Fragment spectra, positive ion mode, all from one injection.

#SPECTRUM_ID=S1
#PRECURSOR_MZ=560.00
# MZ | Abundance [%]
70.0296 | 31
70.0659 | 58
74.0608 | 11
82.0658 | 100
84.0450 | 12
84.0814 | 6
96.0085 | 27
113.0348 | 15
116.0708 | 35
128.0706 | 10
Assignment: Reads as inorganic or metal-containing ion. A better scan would help confirm this. (p = 0.78). Observed at 2.2 min.

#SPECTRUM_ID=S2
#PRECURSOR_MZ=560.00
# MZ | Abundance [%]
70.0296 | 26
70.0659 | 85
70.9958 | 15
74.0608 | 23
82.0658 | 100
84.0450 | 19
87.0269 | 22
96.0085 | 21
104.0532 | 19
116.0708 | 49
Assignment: Reads as inorganic or metal-containing ion. A better scan would help confirm this. (p = 0.78). Observed at 2.2 min.

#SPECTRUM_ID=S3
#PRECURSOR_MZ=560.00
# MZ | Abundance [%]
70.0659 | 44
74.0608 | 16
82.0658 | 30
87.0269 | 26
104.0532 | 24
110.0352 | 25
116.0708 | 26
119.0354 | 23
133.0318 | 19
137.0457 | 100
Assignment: Reads as inorganic or metal-containing ion. A better scan would help confirm this. (p = 0.78). Observed at 2.2 min.

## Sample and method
Acquired on: Q Exactive
Study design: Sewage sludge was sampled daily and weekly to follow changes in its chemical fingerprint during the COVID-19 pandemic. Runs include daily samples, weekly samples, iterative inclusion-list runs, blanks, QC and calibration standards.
Material: sewage sludge
Title: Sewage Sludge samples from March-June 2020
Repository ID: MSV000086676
